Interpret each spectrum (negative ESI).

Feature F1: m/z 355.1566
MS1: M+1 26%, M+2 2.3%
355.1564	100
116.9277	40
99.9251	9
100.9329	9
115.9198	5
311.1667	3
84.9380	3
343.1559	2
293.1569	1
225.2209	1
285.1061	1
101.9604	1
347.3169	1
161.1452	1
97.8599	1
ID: Probably not a sample metabolite as such: iron adduct ion, FeC17H31O4-. Retention 172 s. Collision energy 35.

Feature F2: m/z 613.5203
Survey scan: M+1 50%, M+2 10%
281.2470	100	C18H33O2-
577.4848	4
481.2980	3
399.4532	2
383.6602	2
399.4821	2
241.8463	2
ID: Ion formula probably C40H69O4-. A better scan would help confirm this. Retention 173 s. Collision energy 35.

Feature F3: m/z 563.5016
281.2471	100	C18H33O2-
545.4653	13
158.9747	7
517.4189	4
561.6174	4
100.9331	4
280.8549	4
473.0889	4
91.9746	4
430.1903	4
189.8258	4
ID: Ion formula C36H67O4-; adduct and structure open. A better scan would help confirm this. Retention 173 s. Collision energy 35.

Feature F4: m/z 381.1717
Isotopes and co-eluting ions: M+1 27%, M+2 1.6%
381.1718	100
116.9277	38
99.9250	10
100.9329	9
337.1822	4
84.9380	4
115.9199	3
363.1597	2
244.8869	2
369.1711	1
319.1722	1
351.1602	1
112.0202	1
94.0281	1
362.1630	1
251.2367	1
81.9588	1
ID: Probably not a sample metabolite as such: chromium adduct ion, CrC18H33O5-. Retention 173 s. Collision energy 35.

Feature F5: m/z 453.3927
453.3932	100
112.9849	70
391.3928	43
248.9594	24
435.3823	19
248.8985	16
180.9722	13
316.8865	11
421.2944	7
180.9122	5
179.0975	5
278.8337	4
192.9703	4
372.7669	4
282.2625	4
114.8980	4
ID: Ion C28H53O4-, likely [M-H]- of C28H54O4; structure open. The spectrum may be mixed. Retention 175 s. Collision energy 35.

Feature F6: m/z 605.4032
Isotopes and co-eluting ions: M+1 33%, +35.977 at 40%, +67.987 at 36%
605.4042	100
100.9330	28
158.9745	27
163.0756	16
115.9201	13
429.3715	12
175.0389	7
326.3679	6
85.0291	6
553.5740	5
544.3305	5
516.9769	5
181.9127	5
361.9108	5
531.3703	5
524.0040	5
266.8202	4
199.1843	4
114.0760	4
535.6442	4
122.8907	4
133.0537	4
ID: Ion formula probably C35H57O8-. A better scan would help confirm this. Retention 178 s. Collision energy 35.

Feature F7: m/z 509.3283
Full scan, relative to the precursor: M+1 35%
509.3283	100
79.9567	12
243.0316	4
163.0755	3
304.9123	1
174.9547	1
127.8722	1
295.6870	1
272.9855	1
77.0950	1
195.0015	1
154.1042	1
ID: Ion formula C30H46NaO5-; adduct and structure open. This ion alone may not settle the call. Retention 178 s. Collision energy 35.

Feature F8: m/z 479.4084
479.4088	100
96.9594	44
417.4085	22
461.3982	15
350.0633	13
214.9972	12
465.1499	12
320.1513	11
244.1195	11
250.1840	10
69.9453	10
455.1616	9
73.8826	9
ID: Ion formula probably C30H55O4-. A better scan would help confirm this. The spectrum may be mixed. Retention 179 s. Collision energy 35.

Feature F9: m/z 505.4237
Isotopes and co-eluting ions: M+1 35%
505.4239	100	C32H57O4- precursor
443.4234	26	C31H55O- (loss of CH2O3)
487.4136	15	C32H55O3- (loss of H2O)
461.4358	2	C31H57O2- (loss of CO2)
417.3375	1	C27H45O3- (loss of C5H12O)
164.9262	1
118.9566	1
257.8173	1
398.7885	1
105.0247	1
237.0112	1
111.1403	1
104.9300	1
ID: A weak lead: FA 32:3;O2, C32H58O4, [M-H]-. Retention 183 s. Collision energy 35.

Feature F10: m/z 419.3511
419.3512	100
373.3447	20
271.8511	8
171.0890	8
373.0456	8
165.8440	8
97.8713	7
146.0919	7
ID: Ion formula probably C27H47O3-. The spectrum may be mixed. Retention 184 s. Collision energy 35.

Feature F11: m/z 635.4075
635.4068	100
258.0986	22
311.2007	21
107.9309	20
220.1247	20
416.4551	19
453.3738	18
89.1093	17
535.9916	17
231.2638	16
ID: Ion formula C43H55O4-; adduct and structure open. A better scan would help confirm this. Retention 186 s. Collision energy 35.

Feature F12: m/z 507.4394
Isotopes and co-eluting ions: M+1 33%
507.4396	100	C32H59O4- precursor
143.1069	86	C8H15O2-
141.0674	4
244.2926	4
102.0168	4
259.1435	3
ID: Ion C32H59O4-, likely [M-H]- of C32H60O4; structure open. A better scan would help confirm this. Retention 188 s. Collision energy 35.
Candidates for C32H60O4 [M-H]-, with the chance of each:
  9-octanoyloxytetracos-13-enoic acid, CCCCCCCCCCC=CCCCC(CCCCCCCC(=O)O)OC(=O)CCCCCCC: 40%
  not listed: 60%

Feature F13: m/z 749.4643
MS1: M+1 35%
112.9848	100	C2H2NaO4-
590.7628	21
723.3861	20
177.0758	19
397.2126	19
312.8236	18
193.0894	16
167.9407	14
100.9327	10
ID: Ion formula probably C37H66N4NaO10-. This ion alone may not settle the call. Retention 190 s. Collision energy 35.

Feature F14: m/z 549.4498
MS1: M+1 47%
505.4608	100	C33H61O3- (loss of CO2)
549.4505	51	C34H61O5- precursor
467.2711	5
122.8564	5
485.0053	5
346.3541	5
274.2249	4
123.9758	4
91.1164	4
402.1324	4
152.1562	4
511.0161	4
265.1352	4
156.0879	4
ID: Ion C34H61O5-, likely [M-H]- of C34H62O5; structure open. A better scan would help confirm this. Retention 191 s. Collision energy 35.

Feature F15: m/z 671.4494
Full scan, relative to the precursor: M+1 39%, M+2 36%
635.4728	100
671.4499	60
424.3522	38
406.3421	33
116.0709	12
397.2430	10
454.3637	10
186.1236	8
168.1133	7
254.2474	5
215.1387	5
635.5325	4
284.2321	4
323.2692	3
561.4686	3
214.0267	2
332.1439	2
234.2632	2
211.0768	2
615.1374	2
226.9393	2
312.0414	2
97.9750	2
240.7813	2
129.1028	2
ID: Ion formula probably C38H62F3O6-. This ion alone may not settle the call. Retention 192 s. Collision energy 35.

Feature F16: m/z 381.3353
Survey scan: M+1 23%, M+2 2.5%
381.3355	100	C24H45O3- precursor
335.3300	27	C23H43O- (loss of CH2O2)
244.8861	2
333.3144	1	C23H41O- (loss of CH4O2)
218.2347	1
108.8683	1
ID: Ion formula probably C24H45O3-. Retention 193 s. Collision energy 35.

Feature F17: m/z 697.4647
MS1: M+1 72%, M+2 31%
661.4879	100	C37H65N4O6- (loss of HCl)
697.4643	59	C37H66ClN4O6- precursor
432.3571	32
450.3673	24
397.2430	9
480.3776	7
186.1236	7	C8H16N3O2-
116.0708	6	C5H10NO2-
168.1128	5	C8H14N3O-
215.1380	5	C10H19N2O3-
280.2632	4	C18H34NO-
171.1491	4	C9H19N2O-
418.3416	4
553.8943	3
466.3669	3
349.2841	3
237.2785	3
236.1045	3
158.9745	3
168.9566	3
89.8902	3
608.5541	3
218.0769	2
ID: Ion formula probably C37H66ClN4O6-. Retention 193 s. Collision energy 35.

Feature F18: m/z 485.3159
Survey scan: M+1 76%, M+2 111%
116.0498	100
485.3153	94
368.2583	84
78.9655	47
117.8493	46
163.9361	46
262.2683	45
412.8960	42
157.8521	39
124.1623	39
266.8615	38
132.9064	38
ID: Ion formula C32H41N2O2-; adduct and structure open. A better scan would help confirm this. Much of the strong signal is not assigned to this ion. Retention 194 s. Collision energy 35.

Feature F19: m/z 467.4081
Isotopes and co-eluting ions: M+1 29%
467.4083	100	C29H55O4- precursor
405.4081	33	C28H53O- (loss of CH2O3)
449.3979	15	C29H53O3- (loss of H2O)
442.5130	2
100.0599	2
84.9417	2
251.9607	2
167.1027	2
ID: Ion formula probably C29H55O4-. Retention 194 s. Collision energy 35.
Candidates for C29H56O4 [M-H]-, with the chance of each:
  2,2,3,3-tetramethylpentacosanedioic acid, CC(C)(CCCCCCCCCCCCCCCCCCCCCC(=O)O)C(C)(C)C(=O)O: 8%
  nonacosanedioic acid, O=C(O)CCCCCCCCCCCCCCCCCCCCCCCCCCCC(=O)O: 4%
  not listed: 88%

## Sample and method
Species: Homo sapiens
Mass spectrometer: Obitrap ID-X Tribrid
Study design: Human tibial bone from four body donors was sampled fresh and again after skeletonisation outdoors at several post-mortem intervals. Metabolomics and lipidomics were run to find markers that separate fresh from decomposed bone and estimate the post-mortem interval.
Material: tibial bone
Decomposition stage: Skeletonised
Clinical group: deceased body donor
Method: HILIC, negative ESI, metabolomics
Time: 219 days post-mortem
Dataset: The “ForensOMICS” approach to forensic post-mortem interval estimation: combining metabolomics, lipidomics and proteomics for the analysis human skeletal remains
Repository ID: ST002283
